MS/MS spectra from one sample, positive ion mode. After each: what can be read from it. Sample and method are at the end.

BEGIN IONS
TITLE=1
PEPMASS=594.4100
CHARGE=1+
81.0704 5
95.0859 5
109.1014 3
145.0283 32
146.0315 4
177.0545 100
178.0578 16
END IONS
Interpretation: Tentative composition C34H57O8+. The selected precursor is its M+1 isotope peak. Estimated probability 0.76. Retention time: 6.5 min.

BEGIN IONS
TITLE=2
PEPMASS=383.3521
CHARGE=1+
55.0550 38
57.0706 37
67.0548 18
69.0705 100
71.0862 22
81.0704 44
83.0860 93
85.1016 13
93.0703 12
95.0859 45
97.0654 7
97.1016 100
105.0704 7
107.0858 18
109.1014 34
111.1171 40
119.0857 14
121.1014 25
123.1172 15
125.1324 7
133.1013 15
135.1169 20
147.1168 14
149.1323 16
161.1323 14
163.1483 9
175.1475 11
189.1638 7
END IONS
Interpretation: Fragments with one fitting formula: 163.1483 C12H19+, 161.1323 C12H17+, 149.1323 C11H17+, 147.1168 C11H15+, 125.1324 C9H17+, 123.1172 C9H15+, 119.0857 C9H11+, 111.1171 C8H15+, 109.1014 C8H13+, 107.0858 C8H11+, 105.0704 C8H9+, 97.1016 C7H13+, 97.0654 C6H9O+, 95.0859 C7H11+, 93.0703 C7H9+, 85.1016 C6H13+, 83.0860 C6H11+, 81.0704 C6H9+, 71.0862 C5H11+, 69.0705 C5H9+, 67.0548 C5H7+. Retention time: 6.7 min.

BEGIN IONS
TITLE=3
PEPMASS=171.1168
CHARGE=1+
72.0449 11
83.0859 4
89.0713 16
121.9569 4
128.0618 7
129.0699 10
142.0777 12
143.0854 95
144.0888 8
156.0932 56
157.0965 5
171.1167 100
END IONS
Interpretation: Fragments with one fitting formula: 143.0854 C11H11+, 129.0699 C10H9+. Retention time: 6.5 min.

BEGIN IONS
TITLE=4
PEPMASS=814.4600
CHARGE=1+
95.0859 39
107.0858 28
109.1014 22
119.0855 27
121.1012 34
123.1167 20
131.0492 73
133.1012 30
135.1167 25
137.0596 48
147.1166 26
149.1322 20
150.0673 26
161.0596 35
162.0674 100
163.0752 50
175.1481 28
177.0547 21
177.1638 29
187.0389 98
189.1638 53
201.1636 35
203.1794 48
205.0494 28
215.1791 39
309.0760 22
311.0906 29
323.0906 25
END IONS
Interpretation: Fragments with one fitting formula: 149.1322 C11H17+, 147.1166 C11H15+, 123.1167 C9H15+, 119.0855 C9H11+, 109.1014 C8H13+, 107.0858 C8H11+, 95.0859 C7H11+. Retention time: 6.7 min.

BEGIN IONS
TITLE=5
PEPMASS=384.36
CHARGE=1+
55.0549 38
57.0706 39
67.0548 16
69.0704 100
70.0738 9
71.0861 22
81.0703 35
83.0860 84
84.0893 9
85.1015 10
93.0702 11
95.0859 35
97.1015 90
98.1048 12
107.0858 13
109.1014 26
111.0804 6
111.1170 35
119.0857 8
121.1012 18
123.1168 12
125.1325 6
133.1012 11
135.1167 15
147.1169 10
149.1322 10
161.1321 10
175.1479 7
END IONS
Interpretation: Fragments with one fitting formula: 161.1321 C12H17+, 149.1322 C11H17+, 147.1169 C11H15+, 125.1325 C9H17+, 123.1168 C9H15+, 119.0857 C9H11+, 111.1170 C8H15+, 111.0804 C7H11O+, 109.1014 C8H13+, 107.0858 C8H11+, 97.1015 C7H13+, 95.0859 C7H11+, 93.0702 C7H9+, 85.1015 C6H13+, 83.0860 C6H11+, 81.0703 C6H9+, 71.0861 C5H11+, 69.0704 C5H9+, 67.0548 C5H7+. Retention time: 6.7 min.

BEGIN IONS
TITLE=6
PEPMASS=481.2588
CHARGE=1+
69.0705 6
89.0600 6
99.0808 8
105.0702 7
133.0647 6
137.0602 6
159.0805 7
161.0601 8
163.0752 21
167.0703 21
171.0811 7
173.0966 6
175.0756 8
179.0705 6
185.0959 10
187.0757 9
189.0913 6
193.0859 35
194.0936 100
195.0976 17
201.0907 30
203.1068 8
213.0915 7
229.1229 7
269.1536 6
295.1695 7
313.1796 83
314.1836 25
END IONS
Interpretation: Fragments with one fitting formula: 137.0602 C8H9O2+, 105.0702 C8H9+, 99.0808 C6H11O+, 89.0600 C4H9O2+, 69.0705 C5H9+. Retention time: 6.7 min.

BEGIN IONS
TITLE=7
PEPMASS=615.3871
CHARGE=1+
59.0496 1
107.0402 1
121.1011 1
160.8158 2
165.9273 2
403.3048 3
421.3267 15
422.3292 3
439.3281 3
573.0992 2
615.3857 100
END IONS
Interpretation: Fragments with one fitting formula: 59.0496 C3H7O+. Retention time: 6.5 min.

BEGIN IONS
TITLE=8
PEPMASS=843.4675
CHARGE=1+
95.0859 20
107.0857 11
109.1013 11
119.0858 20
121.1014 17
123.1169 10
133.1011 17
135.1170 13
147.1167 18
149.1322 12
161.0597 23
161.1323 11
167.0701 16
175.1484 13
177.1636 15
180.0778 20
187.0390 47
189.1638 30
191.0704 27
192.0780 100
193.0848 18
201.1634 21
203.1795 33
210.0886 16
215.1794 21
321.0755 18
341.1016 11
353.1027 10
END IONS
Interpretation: Fragments with one fitting formula: 161.1323 C12H17+, 149.1322 C11H17+, 147.1167 C11H15+, 123.1169 C9H15+, 119.0858 C9H11+, 109.1013 C8H13+, 107.0857 C8H11+, 95.0859 C7H11+. Retention time: 6.7 min.

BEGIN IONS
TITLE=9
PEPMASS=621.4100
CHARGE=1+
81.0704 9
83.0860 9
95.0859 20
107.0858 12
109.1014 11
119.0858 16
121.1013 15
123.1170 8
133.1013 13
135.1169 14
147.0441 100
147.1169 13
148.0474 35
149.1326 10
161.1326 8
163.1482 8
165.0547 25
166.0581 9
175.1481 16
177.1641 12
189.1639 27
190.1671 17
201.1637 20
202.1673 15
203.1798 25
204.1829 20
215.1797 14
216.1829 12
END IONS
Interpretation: Fragments with one fitting formula: 163.1482 C12H19+, 161.1326 C12H17+, 149.1326 C11H17+, 147.1169 C11H15+, 123.1170 C9H15+, 119.0858 C9H11+, 109.1014 C8H13+, 107.0858 C8H11+, 95.0859 C7H11+, 83.0860 C6H11+, 81.0704 C6H9+. Retention time: 6.5 min.

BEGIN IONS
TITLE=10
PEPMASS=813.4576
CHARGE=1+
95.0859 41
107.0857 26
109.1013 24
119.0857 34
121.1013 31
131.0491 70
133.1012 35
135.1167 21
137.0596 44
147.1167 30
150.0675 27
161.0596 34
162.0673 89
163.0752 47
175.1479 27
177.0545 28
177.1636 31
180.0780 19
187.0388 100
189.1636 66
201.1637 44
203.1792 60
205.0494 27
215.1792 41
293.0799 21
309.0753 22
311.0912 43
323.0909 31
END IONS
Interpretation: Fragments with one fitting formula: 147.1167 C11H15+, 119.0857 C9H11+, 109.1013 C8H13+, 107.0857 C8H11+, 95.0859 C7H11+. Retention time: 6.7 min.

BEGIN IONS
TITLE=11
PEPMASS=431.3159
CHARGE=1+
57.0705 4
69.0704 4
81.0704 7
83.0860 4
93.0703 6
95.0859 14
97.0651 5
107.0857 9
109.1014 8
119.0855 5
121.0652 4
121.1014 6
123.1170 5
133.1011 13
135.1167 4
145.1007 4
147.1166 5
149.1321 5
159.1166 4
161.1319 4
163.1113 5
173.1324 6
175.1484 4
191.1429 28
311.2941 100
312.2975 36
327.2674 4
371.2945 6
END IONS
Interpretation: Fragments with one fitting formula: 173.1324 C13H17+, 149.1321 C11H17+, 147.1166 C11H15+, 123.1170 C9H15+, 119.0855 C9H11+, 109.1014 C8H13+, 107.0857 C8H11+, 95.0859 C7H11+, 93.0703 C7H9+, 81.0704 C6H9+. Retention time: 6.5 min.

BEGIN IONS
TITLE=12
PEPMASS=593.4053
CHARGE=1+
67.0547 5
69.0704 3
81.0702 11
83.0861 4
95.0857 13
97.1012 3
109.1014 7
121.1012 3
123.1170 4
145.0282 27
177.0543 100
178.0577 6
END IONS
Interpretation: Fragments with one fitting formula: 109.1014 C8H13+, 95.0857 C7H11+, 81.0702 C6H9+, 67.0547 C5H7+. Retention time: 6.5 min.

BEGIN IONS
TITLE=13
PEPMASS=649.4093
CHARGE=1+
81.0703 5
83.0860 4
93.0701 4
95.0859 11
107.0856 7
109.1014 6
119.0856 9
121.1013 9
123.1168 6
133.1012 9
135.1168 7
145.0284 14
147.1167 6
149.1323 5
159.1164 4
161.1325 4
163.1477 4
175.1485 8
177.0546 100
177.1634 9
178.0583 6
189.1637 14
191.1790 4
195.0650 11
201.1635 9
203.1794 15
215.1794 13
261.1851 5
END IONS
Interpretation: Fragments with one fitting formula: 149.1323 C11H17+, 147.1167 C11H15+, 123.1168 C9H15+, 119.0856 C9H11+, 109.1014 C8H13+, 107.0856 C8H11+, 95.0859 C7H11+, 81.0703 C6H9+. Retention time: 6.7 min.

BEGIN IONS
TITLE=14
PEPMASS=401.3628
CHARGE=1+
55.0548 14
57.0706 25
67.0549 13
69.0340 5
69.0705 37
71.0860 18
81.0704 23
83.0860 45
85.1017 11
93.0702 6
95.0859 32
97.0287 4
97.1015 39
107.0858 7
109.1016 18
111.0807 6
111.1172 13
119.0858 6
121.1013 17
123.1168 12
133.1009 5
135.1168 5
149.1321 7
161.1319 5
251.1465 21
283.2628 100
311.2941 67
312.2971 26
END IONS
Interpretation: Fragments with one fitting formula: 149.1321 C11H17+, 123.1168 C9H15+, 119.0858 C9H11+, 111.1172 C8H15+, 111.0807 C7H11O+, 109.1016 C8H13+, 107.0858 C8H11+, 97.1015 C7H13+, 95.0859 C7H11+, 93.0702 C7H9+, 85.1017 C6H13+, 83.0860 C6H11+, 81.0704 C6H9+, 71.0860 C5H11+, 69.0705 C5H9+, 67.0549 C5H7+, 55.0548 C4H7+. Retention time: 6.7 min.

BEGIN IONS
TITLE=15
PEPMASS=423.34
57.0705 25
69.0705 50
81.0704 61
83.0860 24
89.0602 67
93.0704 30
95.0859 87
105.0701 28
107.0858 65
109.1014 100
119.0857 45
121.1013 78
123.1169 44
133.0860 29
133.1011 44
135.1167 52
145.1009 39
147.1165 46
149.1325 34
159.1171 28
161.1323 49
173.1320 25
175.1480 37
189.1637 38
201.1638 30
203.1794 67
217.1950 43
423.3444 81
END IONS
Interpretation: Fragments with one fitting formula: 161.1323 C12H17+, 159.1171 C12H15+, 149.1325 C11H17+, 147.1165 C11H15+, 145.1009 C11H13+, 123.1169 C9H15+, 119.0857 C9H11+, 109.1014 C8H13+, 107.0858 C8H11+, 105.0701 C8H9+, 95.0859 C7H11+, 93.0704 C7H9+, 89.0602 C4H9O2+, 83.0860 C6H11+, 81.0704 C6H9+, 69.0705 C5H9+. Often a marker: 89.0602 (polyethylene glycol unit); isomers are possible. Retention time: 6.7 min.

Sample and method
Sample origin: Euphorbiaceae
Acquired on: Q-Exactive Plus
Preparation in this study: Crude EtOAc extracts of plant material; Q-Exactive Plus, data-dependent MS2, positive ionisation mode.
Extract: ethyl acetate
Setting: New Caledonia
Method: Q-Exactive Plus, ddMS2, positive mode
Material: plant crude extract
Project: New Caledonian Euphorbiaceae part1
MassIVE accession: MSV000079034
